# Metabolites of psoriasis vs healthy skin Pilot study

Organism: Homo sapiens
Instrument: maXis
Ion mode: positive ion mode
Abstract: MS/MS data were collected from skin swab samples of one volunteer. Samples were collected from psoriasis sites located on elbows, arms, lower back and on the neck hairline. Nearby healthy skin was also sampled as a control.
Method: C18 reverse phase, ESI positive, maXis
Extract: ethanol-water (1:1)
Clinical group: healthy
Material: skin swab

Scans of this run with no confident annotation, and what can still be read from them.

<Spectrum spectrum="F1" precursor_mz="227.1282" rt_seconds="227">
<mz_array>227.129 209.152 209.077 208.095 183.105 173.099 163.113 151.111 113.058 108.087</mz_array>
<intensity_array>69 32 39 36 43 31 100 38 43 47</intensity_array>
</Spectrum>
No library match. No formula scored well. Neutral losses: CH2O2 + H2O to 163.113.

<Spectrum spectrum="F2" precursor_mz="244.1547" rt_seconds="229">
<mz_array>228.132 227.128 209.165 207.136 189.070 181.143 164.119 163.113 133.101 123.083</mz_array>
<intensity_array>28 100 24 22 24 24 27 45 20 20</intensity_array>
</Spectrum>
Ion formula C12H22NO4+; adduct and structure open. Much of the strong signal is not assigned to this ion.

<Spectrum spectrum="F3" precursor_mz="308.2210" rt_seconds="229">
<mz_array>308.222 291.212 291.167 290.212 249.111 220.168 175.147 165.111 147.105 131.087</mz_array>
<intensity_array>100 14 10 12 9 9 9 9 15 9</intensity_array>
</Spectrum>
Best ion formula, uncertain: C18H30NO3+. This scan alone may not settle the call.

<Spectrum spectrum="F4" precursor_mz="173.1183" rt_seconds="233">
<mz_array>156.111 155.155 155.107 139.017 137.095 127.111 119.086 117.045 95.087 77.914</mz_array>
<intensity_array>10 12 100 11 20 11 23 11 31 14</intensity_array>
<assignment>"" "" "C9H15O2+ (loss of H2O)" "" "" "" "C9H11+ (loss of 3 H2O)" "" "" ""</assignment>
</Spectrum>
Ion C9H17O3+, likely [M+H]+ of C9H16O3; structure open. This scan alone may not settle the call.
Chance of each structure for C9H16O3 [M+H]+: 0.18 Hexacyclonate, O=C(O)CC1(CO)CCCCC1; 0.07 6-(2-hydroxybutyl)oxan-2-one, CCC(O)CC1CCCC(=O)O1; 0.06 FA 9:1+1O, O=CCCCCCCCC(=O)O; 0.05 8-oxo-nonanoic acid, CC(=O)CCCCCCC(=O)O; 0.64 not listed

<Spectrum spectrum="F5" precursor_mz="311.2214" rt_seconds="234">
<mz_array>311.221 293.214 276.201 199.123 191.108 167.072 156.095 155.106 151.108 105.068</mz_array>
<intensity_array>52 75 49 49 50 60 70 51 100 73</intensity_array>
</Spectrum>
Best ion formula, uncertain: C18H31O4+. This scan alone may not settle the call. Much of the strong signal is not assigned to this ion.

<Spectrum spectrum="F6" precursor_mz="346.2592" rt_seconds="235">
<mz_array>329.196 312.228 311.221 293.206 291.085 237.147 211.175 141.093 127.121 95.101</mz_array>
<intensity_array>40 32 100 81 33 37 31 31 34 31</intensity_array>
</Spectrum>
Best ion formula, uncertain: C18H36NO5+. Much of the strong signal is not assigned to this ion.

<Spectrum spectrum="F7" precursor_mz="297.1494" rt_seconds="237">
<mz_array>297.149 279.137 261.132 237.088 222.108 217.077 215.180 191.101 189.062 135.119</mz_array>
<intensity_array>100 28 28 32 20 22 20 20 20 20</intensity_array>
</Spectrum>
Best ion formula, uncertain: C19H21O3+. Much of the strong signal is not assigned to this ion.

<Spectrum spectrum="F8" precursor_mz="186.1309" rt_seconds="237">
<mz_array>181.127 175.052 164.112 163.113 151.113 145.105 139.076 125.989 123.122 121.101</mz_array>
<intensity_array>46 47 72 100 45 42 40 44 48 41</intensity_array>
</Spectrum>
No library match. No formula scored well.

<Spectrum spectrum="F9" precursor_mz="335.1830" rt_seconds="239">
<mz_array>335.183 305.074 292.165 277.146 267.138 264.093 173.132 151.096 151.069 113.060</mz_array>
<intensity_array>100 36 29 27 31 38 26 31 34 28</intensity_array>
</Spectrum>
Best ion formula, uncertain: C17H28NaO5+. This ion alone may not settle the call.

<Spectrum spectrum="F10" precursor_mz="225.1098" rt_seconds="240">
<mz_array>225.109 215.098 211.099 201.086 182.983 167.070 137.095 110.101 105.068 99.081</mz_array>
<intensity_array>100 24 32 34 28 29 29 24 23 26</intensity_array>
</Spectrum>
Best ion formula, uncertain: C10H18NaO4+. This ion alone may not settle the call.

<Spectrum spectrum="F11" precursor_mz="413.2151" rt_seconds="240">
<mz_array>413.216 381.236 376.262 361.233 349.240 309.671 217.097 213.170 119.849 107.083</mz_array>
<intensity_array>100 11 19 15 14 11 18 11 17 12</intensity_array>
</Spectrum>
Best ion formula, uncertain: C19H34NaO8+. This ion alone may not settle the call.

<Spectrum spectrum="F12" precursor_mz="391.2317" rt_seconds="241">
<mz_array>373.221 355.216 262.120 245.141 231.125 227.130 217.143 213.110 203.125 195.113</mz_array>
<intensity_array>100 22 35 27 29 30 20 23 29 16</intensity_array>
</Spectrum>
Best ion formula, uncertain: C19H35O8+. This scan alone may not settle the call.

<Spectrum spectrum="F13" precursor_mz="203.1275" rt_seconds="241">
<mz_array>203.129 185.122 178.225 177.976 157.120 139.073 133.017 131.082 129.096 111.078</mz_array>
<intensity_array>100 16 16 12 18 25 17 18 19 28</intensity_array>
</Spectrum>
Ion formula C10H19O4+; adduct and structure open. This scan alone may not settle the call. Much of the strong signal is not assigned to this ion.

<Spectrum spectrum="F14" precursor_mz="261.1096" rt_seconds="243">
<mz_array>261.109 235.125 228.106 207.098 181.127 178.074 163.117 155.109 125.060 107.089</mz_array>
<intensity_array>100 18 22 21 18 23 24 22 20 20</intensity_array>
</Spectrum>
Best ion formula, uncertain: C13H18NaO4+. This scan alone may not settle the call.

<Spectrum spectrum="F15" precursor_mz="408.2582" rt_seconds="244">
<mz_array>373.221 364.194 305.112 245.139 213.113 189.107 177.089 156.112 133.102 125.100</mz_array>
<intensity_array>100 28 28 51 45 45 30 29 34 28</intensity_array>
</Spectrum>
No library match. No formula scored well. Neutral losses: H2O + NH3 to 373.221.

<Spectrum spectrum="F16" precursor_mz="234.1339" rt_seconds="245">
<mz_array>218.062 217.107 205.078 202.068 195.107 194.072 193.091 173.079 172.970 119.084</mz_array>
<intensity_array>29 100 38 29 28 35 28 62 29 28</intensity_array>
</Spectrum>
Best ion formula, uncertain: C10H20NO5+. Much of the strong signal is not assigned to this ion.

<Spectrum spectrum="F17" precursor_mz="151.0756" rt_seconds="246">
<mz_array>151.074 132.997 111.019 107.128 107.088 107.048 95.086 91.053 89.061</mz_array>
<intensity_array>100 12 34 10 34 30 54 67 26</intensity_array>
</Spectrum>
Ion C9H11O2+, likely [M+H]+ of C9H10O2; structure open.

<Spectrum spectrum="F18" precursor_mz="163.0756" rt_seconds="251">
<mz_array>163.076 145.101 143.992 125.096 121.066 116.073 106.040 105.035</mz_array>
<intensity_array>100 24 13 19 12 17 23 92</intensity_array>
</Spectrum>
Ion formula C10H11O2+; adduct and structure open. This scan alone may not settle the call.

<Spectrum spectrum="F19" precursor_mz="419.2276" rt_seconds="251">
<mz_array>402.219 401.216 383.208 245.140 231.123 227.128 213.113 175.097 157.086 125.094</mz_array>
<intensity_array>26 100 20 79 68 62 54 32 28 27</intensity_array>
<assignment>"" "C20H33O8+ (loss of H2O)" "C20H31O7+ (loss of 2 H2O)" "" "C11H19O5+" "C12H19O4+" "" "C8H15O4+" "C8H13O3+" ""</assignment>
</Spectrum>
Best ion formula, uncertain: C20H35O9+.

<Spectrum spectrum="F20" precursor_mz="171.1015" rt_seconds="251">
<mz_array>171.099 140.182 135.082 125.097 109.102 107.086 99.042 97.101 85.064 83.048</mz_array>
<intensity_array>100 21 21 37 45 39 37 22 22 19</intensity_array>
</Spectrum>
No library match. No formula scored well. Neutral losses: CH2O2 + H2O to 107.086, C2H2O3 to 97.101. Fragments with one fitting formula: 109.102 C8H13+, 107.086 C8H11+, 97.101 C7H13+.

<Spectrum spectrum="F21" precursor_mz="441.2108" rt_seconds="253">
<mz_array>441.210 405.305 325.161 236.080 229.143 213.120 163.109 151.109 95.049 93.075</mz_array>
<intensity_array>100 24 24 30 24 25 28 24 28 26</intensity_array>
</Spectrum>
Best ion formula, uncertain: C20H34NaO9+. This ion alone may not settle the call.

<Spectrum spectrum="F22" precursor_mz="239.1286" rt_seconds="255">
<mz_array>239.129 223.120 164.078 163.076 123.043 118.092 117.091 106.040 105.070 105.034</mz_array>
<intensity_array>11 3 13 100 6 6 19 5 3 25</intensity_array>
<assignment>"C13H19O4+ (precursor)" "" "" "C10H11O2+ (loss of C3H8O2)" "" "" "C6H13O2+" "" "" "C7H5O+"</assignment>
</Spectrum>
Ion C13H19O4+, likely [M+H]+ of C13H18O4; structure open. This scan alone may not settle the call.
Chance of each structure for C13H18O4 [M+H]+: 0.26 1-(2-hydroxypropoxy)propan-2-yl benzoate, CC(O)COCC(C)OC(=O)c1ccccc1; 0.08 1-(1-hydroxypropan-2-yloxy)propan-2-yl benzoate, CC(CO)OCC(C)OC(=O)c1ccccc1; 0.66 not listed

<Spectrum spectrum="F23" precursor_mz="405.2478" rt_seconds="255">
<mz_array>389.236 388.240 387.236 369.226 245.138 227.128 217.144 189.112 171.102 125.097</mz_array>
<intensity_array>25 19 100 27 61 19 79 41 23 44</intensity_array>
<assignment>"" "" "C20H35O7+ (loss of H2O)" "C20H33O6+ (loss of 2 H2O)" "C12H21O5+" "C12H19O4+" "C11H21O4+" "C9H17O4+" "C9H15O3+" "C8H13O+"</assignment>
</Spectrum>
Best ion formula, uncertain: C20H37O8+.

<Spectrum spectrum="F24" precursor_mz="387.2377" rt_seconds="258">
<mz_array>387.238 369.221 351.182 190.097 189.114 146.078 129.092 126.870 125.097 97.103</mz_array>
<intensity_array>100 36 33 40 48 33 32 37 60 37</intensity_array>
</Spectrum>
Best ion formula, uncertain: C20H35O7+. This scan alone may not settle the call. Much of the strong signal is not assigned to this ion.

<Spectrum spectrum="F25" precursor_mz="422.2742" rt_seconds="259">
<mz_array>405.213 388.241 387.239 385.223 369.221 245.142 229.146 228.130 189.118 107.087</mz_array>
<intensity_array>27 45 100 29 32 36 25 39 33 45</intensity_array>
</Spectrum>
Best ion formula, uncertain: C20H40NO8+. This scan alone may not settle the call. Much of the strong signal is not assigned to this ion.

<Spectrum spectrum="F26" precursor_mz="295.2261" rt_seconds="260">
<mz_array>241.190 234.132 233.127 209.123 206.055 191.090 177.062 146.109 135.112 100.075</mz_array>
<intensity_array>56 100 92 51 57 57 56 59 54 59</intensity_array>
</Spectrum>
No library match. No formula scored well.

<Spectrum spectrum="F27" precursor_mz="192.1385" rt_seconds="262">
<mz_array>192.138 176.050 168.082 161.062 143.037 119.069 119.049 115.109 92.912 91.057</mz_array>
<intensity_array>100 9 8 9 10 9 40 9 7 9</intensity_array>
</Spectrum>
Ion formula C12H18NO+; adduct and structure open.

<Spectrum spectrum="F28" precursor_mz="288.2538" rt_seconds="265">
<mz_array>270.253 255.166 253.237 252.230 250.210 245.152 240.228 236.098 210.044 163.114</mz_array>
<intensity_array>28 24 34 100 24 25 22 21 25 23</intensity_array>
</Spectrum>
Best ion formula, uncertain: C16H34NO3+. Much of the strong signal is not assigned to this ion.

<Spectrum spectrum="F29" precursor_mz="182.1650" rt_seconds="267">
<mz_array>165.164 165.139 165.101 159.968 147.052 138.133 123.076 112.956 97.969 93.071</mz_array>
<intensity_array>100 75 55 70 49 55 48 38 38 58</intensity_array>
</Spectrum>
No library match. No formula scored well. Neutral losses: NH3 to 165.139. Fragments with one fitting formula: 165.139 C10H17N2+.

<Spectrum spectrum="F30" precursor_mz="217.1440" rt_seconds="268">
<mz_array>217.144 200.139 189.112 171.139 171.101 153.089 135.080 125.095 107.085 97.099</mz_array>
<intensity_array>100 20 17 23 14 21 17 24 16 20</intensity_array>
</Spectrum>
Ion C11H21O4+, likely [M+H]+ of C11H20O4; structure open.

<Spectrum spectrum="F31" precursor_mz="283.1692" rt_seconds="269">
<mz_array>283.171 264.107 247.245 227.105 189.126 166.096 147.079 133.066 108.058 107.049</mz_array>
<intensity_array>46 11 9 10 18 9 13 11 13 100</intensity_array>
<assignment>"C19H23O2+ (precursor)" "" "" "" "" "" "C10H11O+" "" "" "C7H7O+"</assignment>
</Spectrum>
Best ion formula, uncertain: C19H23O2+.

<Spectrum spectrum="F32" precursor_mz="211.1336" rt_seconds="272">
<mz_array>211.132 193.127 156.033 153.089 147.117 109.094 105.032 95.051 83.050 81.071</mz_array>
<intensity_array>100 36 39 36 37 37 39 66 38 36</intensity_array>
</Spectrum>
Best ion formula, uncertain: C12H19O3+. Much of the strong signal is not assigned to this ion.

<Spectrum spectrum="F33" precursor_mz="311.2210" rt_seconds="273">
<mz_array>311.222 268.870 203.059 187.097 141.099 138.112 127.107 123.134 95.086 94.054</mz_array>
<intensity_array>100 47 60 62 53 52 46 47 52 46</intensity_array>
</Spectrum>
Best ion formula, uncertain: C18H31O4+. This scan alone may not settle the call. Much of the strong signal is not assigned to this ion.

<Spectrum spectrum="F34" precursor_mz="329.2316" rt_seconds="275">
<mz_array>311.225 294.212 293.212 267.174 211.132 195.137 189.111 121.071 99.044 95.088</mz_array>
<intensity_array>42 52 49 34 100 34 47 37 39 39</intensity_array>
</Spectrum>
Best ion formula, uncertain: C18H33O5+. This scan alone may not settle the call. Much of the strong signal is not assigned to this ion.
